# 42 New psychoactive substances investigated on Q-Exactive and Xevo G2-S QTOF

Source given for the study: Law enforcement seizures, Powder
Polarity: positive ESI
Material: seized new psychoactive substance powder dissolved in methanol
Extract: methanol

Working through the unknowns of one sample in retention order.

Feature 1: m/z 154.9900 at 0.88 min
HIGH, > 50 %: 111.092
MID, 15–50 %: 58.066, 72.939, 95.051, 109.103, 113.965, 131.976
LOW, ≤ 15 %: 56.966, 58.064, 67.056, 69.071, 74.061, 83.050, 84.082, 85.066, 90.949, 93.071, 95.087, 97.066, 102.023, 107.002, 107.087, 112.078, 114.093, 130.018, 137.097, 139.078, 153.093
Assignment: Formula: undetermined. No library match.

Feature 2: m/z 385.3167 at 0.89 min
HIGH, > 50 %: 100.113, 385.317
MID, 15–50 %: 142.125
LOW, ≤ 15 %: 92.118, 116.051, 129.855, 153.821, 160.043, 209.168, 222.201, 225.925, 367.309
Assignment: C20H41N4O3+; most likely C20H40N4O3 as [M+H]+. No structure assigned. Class: Carboxylic acids and derivatives. A better scan would help confirm this.
Ranked candidates for C20H40N4O3 [M+H]+: CC(=O)NCCCCCCNC(=O)CCCCC(=O)NCCCCCCN (in silico): 0.17; none of these: 0.83
Peak assignments: m/z 385.317 C20H41N4O3+ precursor; m/z 367.309 C20H39N4O2+ (H2O lost); m/z 142.125 C8H16NO+; m/z 116.051 C8H6N+; m/z 100.113 C6H14N+

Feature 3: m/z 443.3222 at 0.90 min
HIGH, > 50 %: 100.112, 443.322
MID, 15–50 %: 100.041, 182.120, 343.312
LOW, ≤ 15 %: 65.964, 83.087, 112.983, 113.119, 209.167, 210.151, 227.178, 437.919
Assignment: C22H43N4O5+; most likely C22H42N4O5 as [M+H]+. No structure assigned. A better scan would help confirm this.
Ranked candidates for C22H42N4O5 [M+H]+: NCCCCCCNC(=O)CCCCC(=O)NCCCCCCNC(=O)CCC(=O)O (in silico): 0.13; none of these: 0.87
Peak assignments: m/z 443.322 C22H43N4O5+ precursor; m/z 210.151 C12H20NO2+; m/z 209.167 C12H21N2O+; m/z 100.112 C6H14N+; m/z 100.041 C4H6NO2+; m/z 83.087 C6H11+

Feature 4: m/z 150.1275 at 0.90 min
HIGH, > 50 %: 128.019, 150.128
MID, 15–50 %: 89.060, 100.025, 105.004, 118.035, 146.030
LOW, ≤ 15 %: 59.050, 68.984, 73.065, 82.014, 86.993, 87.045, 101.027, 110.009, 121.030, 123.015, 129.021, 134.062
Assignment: Formula: undetermined. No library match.

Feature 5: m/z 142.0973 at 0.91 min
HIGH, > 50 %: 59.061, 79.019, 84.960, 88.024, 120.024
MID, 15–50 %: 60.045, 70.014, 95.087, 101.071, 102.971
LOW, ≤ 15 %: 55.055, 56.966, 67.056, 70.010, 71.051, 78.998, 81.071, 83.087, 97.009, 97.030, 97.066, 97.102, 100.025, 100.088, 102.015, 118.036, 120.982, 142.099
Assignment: C6H12N3O+; most likely C6H11N3O as [M+H]+. No structure assigned. Some main peaks are unassigned, so the spectrum may be mixed.

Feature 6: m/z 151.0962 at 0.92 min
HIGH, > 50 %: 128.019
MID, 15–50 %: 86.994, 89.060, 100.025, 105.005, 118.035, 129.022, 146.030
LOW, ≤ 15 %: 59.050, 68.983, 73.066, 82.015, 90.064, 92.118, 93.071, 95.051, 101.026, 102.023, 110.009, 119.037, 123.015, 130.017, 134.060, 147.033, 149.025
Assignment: The ion is C6H15O4+. Some main peaks are unassigned, so the spectrum may be mixed.

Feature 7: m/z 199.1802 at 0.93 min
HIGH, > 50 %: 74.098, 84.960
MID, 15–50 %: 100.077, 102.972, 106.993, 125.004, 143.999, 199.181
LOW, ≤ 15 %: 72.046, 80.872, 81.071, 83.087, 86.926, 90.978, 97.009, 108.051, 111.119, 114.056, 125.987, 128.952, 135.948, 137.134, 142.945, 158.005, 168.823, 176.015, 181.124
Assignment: The ion is C11H23N2O+. A better scan would help confirm this. Some main peaks are unassigned, so the spectrum may be mixed.

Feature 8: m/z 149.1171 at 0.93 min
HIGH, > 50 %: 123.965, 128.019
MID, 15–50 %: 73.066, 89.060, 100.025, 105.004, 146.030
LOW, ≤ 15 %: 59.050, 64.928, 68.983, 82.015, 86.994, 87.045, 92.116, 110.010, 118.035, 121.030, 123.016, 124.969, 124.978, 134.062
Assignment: C7H17O3+; most likely C7H16O3 as [M+H]+. No structure assigned. Some main peaks are unassigned, so the spectrum may be mixed.

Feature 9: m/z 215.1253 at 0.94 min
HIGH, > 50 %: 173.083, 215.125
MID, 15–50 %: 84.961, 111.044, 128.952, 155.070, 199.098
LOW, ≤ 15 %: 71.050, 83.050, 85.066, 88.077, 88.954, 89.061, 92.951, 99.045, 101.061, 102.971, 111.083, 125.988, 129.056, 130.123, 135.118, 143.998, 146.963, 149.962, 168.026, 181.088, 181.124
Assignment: Fragments with one fitting formula: 89.061 C4H9O2+. Formula: undetermined. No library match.

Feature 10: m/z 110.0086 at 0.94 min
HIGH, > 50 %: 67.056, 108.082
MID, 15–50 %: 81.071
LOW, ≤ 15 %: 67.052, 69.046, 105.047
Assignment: Formula: undetermined. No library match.

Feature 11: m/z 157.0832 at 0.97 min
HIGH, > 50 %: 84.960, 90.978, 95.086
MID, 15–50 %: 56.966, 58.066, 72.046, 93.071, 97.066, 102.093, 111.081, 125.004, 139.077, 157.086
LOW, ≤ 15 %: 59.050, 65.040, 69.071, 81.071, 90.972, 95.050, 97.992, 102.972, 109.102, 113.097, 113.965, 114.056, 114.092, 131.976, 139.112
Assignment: Ion formula probably C6H14NaO3+. The call may need more than this one scan. Some main peaks are unassigned, so the spectrum may be mixed.

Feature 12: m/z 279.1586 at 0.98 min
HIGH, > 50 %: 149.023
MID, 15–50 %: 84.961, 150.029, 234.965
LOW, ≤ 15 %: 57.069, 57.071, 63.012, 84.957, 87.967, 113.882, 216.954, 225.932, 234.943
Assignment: C16H23O4+; most likely C16H22O4 as [M+H]+. No structure assigned. Class: Benzene and substituted derivatives.
Ranked candidates for C16H22O4 [M+H]+: Diisobutyl phthalate, CC(C)COC(=O)c1ccccc1C(=O)OCC(C)C: 0.17; Dibutyl phthalate, CCCCOC(=O)c1ccccc1C(=O)OCCCC: 0.10; Octyl hydrogen phthalate, CCCCCCCCOC(=O)c1ccccc1C(=O)O: 0.03; none of these: 0.70
Peak assignments: m/z 149.023 C8H5O3+; m/z 57.071 C4H9+

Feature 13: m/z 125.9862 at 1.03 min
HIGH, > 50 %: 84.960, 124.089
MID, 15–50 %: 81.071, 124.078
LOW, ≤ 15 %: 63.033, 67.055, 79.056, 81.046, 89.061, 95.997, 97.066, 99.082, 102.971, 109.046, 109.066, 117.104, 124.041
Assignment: Formula: undetermined. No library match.

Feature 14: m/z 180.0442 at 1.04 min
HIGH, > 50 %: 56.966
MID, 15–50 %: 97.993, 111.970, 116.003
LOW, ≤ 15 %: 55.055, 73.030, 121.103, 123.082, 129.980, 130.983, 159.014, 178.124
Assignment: Likely calcium adduct ion: CaC6H10N3O+.

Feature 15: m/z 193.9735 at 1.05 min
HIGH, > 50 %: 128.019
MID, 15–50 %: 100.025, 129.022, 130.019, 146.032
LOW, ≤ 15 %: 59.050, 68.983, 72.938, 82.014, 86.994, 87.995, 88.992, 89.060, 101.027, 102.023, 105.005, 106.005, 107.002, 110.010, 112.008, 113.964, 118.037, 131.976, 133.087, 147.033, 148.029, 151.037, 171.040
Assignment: Formula: undetermined. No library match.
